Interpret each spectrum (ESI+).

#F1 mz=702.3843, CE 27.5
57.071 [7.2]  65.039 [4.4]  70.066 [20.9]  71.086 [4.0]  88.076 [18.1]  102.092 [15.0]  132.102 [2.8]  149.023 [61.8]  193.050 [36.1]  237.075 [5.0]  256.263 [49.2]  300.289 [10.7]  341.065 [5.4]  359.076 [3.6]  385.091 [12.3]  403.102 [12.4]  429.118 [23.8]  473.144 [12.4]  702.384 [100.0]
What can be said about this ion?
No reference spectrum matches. Formula candidates: C38H56NO11+ (score 0.81, explains 84%). If right, neutral C38H55NO11, [M+H]+. Assuming C38H56NO11+: peaks explained: 473.144 C24H25O10+, 429.118 C22H21O9+, 403.102 C20H19O9+, 385.091 C20H17O8+, 359.076 C18H15O8+, 341.065 C18H13O7+, 300.289 C18H38NO2+, 256.263 C16H34NO+, 237.075 C12H13O5+, 193.050 C10H9O4+, 149.023 C8H5O3+, 132.102 C6H14NO2+, 102.092 C5H12NO+, 88.076 C4H10NO+, 71.086 C5H11+, 70.066 C4H8N+, 65.039 C5H5+, 57.071 C4H9+.

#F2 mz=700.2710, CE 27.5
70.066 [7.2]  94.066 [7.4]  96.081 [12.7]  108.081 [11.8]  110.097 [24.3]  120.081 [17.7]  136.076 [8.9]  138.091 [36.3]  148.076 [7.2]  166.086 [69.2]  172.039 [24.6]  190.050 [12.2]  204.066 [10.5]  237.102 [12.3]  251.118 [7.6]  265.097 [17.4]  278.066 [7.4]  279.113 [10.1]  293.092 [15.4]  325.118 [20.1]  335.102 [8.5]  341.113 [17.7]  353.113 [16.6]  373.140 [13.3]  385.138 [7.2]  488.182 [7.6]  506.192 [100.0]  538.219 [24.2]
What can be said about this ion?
Tentative composition C34H42N3O13+.
Fragment ions: 70.066: C4H8N+; 94.066: C6H8N+; 96.081: C6H10N+; 108.081: C7H10N+; 110.097: C7H12N+; 120.081: C8H10N+; 136.076: C8H10NO+; 138.091: C8H12NO+; 148.076: C9H10NO+; 166.086: C9H12NO2+; 172.039: C10H6NO2+; 190.050: C10H8NO3+; 204.066: C11H10NO3+; 237.102: C15H13N2O+; 251.118: C16H15N2O+; 265.097: C16H13N2O2+; 278.066: C13H12NO6+; 279.113: C17H15N2O2+; 293.092: C17H13N2O3+; 325.118: C18H17N2O4+; 341.113: C18H17N2O5+; 353.113: C19H17N2O5+; 373.140: C19H21N2O6+; 488.182: C27H26N3O6+; 506.192: C27H28N3O7+ (C7H14O6 lost); 538.219: C28H32N3O8+ (C6H10O5 lost)

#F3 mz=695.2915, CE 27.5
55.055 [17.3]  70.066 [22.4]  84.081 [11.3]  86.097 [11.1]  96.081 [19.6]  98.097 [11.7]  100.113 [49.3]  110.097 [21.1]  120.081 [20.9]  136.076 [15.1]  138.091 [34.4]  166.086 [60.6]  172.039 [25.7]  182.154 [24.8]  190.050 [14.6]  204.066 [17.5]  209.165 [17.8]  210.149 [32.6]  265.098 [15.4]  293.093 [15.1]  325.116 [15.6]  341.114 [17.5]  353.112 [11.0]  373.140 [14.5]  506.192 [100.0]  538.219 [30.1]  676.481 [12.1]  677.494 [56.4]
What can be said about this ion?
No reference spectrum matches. No confident formula. Small ions: 138.091 C8H12NO+, 136.076 C8H10NO+, 120.081 C8H10N+, 110.097 C7H12N+, 100.113 C6H14N+, 98.097 C6H12N+, 96.081 C6H10N+, 86.097 C5H12N+, 84.081 C5H10N+. Often a marker: 136.076 (tyrosine immonium), 120.081 (phenylalanine immonium); isomers are possible.

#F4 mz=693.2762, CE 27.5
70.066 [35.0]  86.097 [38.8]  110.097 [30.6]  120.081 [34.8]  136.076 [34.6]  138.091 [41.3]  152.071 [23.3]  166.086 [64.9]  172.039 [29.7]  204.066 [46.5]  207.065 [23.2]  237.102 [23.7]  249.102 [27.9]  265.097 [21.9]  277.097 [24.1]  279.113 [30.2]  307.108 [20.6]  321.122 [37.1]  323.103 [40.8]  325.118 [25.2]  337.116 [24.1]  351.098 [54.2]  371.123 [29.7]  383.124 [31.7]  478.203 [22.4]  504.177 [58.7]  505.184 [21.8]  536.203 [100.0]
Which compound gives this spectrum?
Tentative composition C35H41N4O11+. Class: Tetrapyrroles and derivatives.
Fragment ions: 70.066: C4H8N+; 86.097: C5H12N+; 110.097: C7H12N+; 120.081: C8H10N+; 136.076: C8H10NO+; 138.091: C8H12NO+; 152.071: C8H10NO2+; 166.086: C9H12NO2+; 172.039: C10H6NO2+; 204.066: C11H10NO3+; 207.065: C11H11O4+; 237.102: C15H13N2O+; 249.102: C16H13N2O+; 265.097: C16H13N2O2+; 277.097: C17H13N2O2+; 279.113: C17H15N2O2+; 307.108: C18H15N2O3+; 323.103: C18H15N2O4+; 325.118: C18H17N2O4+; 337.116: C16H19NO7+•; 351.098: C19H15N2O5+; 371.123: C16H21NO9+•; 383.124: C20H19N2O6+; 504.177: C27H26N3O7+ (C8H15NO4 lost); 505.184: C27H27N3O7+•; 536.203: C28H30N3O8+ (C7H11NO3 lost)

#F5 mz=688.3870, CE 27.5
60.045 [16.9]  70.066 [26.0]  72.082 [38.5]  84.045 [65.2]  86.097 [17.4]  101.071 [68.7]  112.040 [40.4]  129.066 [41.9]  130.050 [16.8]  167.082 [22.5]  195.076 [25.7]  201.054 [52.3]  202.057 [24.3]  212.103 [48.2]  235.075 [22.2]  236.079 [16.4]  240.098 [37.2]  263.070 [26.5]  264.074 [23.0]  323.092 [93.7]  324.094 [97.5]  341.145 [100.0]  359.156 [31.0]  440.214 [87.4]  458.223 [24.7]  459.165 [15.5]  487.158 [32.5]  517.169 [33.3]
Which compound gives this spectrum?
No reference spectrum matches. No confident formula. Small ions: 167.082 C8H11N2O2+, 130.050 C5H8NO3+, 129.066 C5H9N2O2+, 112.040 C5H6NO2+, 101.071 C4H9N2O+, 86.097 C5H12N+. Often a marker: 86.097 (leucine or isoleucine immonium); isomers are possible.

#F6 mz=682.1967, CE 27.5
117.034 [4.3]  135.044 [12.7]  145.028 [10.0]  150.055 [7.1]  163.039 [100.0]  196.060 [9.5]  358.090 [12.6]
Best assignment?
Tentative composition C30H36NO17+.
Fragment ions: 117.034: C8H5O+; 135.044: C8H7O2+; 145.028: C9H5O2+; 150.055: C8H8NO2+; 163.039: C9H7O3+; 196.060: C9H10NO4+; 358.090: C15H18O10+•

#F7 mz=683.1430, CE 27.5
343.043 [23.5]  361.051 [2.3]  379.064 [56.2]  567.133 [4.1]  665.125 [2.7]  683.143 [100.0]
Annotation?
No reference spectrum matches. Formula candidates: C33H31O14S+ (score 0.61, explains 69%). If right, neutral C33H30O14S, [M+H]+. Assuming C33H31O14S+: fragments: 567.133 C29H27O10S+, 379.064 C21H15O5S+, 343.043 C21H11O3S+.

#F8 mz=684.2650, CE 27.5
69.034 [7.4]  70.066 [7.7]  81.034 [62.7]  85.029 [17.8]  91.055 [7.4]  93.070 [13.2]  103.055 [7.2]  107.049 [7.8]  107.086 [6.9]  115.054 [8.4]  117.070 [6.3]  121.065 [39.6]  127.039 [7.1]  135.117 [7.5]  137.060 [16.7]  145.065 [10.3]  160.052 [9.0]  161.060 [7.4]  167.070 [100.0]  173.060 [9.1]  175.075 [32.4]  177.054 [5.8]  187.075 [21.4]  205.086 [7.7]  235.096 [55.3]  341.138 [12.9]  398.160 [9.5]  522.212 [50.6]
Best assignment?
Ion C35H42NO13+, likely [M+H]+ of C35H41NO13; structure open.
Fragment ions: 69.034: C4H5O+; 70.066: C4H8N+; 81.034: C5H5O+; 85.029: C4H5O2+; 91.055: C7H7+; 93.070: C7H9+; 103.055: C8H7+; 107.049: C7H7O+; 107.086: C8H11+; 115.054: C9H7+; 117.070: C9H9+; 121.065: C8H9O+; 127.039: C6H7O3+; 135.117: C10H15+; 137.060: C8H9O2+; 145.065: C10H9O+; 161.060: C10H9O2+; 167.070: C9H11O3+; 173.060: C11H9O2+; 175.075: C11H11O2+; 177.054: C10H9O3+; 187.075: C12H11O2+; 205.086: C12H13O3+; 235.096: C13H15O4+; 341.138: C20H21O5+; 398.160: C22H24NO6+; 522.212: C29H32NO8+ (C6H10O5 lost)

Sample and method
Species named by the depositors: Portulaca oleracea
MS platform: Q Exactive
Study: Reference metabolome of Portulaca oleracea, several tissues, redundant spectra removed
